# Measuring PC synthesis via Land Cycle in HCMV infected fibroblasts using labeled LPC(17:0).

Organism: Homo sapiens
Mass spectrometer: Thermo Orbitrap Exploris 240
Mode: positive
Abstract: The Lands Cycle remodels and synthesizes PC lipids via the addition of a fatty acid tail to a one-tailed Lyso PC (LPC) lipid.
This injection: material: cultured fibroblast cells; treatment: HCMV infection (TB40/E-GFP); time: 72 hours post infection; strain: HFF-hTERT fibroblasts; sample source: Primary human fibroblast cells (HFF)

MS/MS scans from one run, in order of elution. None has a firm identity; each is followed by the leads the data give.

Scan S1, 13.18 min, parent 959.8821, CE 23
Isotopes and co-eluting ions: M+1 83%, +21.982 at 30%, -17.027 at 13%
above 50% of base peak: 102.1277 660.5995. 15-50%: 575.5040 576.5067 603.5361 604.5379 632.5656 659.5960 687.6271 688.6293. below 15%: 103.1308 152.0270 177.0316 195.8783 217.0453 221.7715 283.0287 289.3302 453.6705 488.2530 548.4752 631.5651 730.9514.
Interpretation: Best ion formula, uncertain: C61H116NO6+. The selected precursor is its M+1 isotope peak.

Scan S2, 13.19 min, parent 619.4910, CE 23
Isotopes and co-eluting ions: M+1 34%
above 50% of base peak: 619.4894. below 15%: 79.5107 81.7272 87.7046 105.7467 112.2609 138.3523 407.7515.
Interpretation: Best ion formula, uncertain: C36H68NaO6+. Another ion of the same compound would help confirm this.

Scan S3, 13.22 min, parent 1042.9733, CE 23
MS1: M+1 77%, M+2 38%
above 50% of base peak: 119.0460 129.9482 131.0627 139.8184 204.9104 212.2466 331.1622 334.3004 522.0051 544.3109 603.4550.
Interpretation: Best ion formula, uncertain: C67H128NO6+. A better scan would help confirm this. Some main peaks are unassigned, so the spectrum may be mixed.

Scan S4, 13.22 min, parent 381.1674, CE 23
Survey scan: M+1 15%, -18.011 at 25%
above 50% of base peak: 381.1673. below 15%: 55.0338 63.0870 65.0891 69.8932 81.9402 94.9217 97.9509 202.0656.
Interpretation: Best ion formula, uncertain: C21H26NaO5+. Another ion of the same compound would help confirm this.

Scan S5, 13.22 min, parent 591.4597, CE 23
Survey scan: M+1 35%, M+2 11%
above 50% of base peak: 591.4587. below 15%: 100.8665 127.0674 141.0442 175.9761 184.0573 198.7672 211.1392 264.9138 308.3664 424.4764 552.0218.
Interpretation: Best ion formula, uncertain: C34H64NaO6+. A better scan would help confirm this.

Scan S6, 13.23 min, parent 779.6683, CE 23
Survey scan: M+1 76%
above 50% of base peak: 779.6675 [C53H88NaO2+ (precursor)]. below 15%: 94.0589 205.0943 267.1724 [C17H24NaO+] 401.0769 411.3230 [C26H44NaO2+] 463.0484 662.4385.
Interpretation: Probably CE 26:4, C53H88O2, as [M+Na]+. Another ion of the same compound would help confirm this. Estimated probability 0.75.

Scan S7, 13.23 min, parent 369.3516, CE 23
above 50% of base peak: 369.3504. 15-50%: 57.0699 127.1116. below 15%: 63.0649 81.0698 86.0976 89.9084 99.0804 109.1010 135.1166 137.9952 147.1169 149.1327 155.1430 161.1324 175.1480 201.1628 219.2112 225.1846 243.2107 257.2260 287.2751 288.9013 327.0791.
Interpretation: The ion is C27H45+. A better scan would help confirm this. The spectrum may be mixed.

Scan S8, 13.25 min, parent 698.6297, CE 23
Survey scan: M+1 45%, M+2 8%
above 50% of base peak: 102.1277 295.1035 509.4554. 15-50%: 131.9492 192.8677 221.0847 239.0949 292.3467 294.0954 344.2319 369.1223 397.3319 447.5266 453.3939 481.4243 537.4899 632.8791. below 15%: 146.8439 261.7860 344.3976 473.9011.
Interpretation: The ion is C42H84NO6+.

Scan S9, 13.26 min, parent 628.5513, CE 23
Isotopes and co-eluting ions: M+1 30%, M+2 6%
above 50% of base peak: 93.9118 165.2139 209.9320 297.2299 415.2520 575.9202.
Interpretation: Best ion formula, uncertain: C37H74NO6+. A better scan would help confirm this. Some main peaks are unassigned, so the spectrum may be mixed.

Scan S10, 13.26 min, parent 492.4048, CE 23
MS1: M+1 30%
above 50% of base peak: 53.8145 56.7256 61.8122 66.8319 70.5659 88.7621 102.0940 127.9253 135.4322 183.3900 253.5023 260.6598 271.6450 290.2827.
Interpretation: Best ion formula, uncertain: C30H54NO4+. A better scan would help confirm this. Some main peaks are unassigned, so the spectrum may be mixed.

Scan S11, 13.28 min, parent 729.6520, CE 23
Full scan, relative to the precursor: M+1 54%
above 50% of base peak: 729.6515 [C49H86NaO2+ (precursor)]. 15-50%: 361.3075 [C22H42NaO2+]. below 15%: 369.3519 [C27H45+].
Interpretation: Probably CE 22:1, C49H86O2, as [M+Na]+. Estimated probability 0.71.

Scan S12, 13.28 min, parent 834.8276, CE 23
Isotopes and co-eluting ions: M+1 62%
above 50% of base peak: 834.8276 [C54H108NO4+ (precursor)]. 15-50%: 283.2633 [C18H35O2+] 311.2946 [C20H39O2+] 551.5569 578.5872 [C38H76NO2+] 579.5906. below 15%: 110.1399 153.1212 284.2665 308.7922 312.2964 355.0706 356.0704 357.0669 550.5562 [C36H72NO2+] 598.1550 646.7046 694.3351 748.4935.
Interpretation: Best ion formula, uncertain: C54H108NO4+. A better scan would help confirm this. Estimated probability 0.90.
Candidates for C54H107NO4 [M+H]+, with the chance of each: 22% CCCCCCCCC(CCCCCC)C(=O)OCCCCCCCCCC(CCCCCCCCCOC(=O)C(CCCCCC)CCCCCCCC)CN(C)C; 8% CCCCCCCCCCCCCCCCCC(=O)NC(COC(=O)CCCCCCCCCCCCCCCCC)C(O)CCCCCCCCCCCCCCC; 3% CCCCCC(CCCCC)CCCCCCCCCCCC(CCCCCCCCCC(=O)OCCC(CCCCC)CCCCC)OC(=O)CCCN(C)C(C)C; 67% not listed

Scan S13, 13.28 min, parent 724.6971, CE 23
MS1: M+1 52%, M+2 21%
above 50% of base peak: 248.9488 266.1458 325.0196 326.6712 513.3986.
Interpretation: Best ion formula, uncertain: C49H90NO2+. Another ion of the same compound would help confirm this. Some main peaks are unassigned, so the spectrum may be mixed.

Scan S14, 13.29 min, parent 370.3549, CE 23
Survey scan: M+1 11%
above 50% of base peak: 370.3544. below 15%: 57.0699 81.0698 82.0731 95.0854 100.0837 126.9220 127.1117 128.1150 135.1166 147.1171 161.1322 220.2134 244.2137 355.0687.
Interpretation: The ion is C27H45+. The selected precursor is its M+1 isotope peak.

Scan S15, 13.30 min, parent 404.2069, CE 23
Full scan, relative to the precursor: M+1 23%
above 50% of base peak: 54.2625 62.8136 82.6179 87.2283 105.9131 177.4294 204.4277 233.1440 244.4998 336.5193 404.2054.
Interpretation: Best ion formula, uncertain: C22H30NO6+. A better scan would help confirm this. Some main peaks are unassigned, so the spectrum may be mixed.
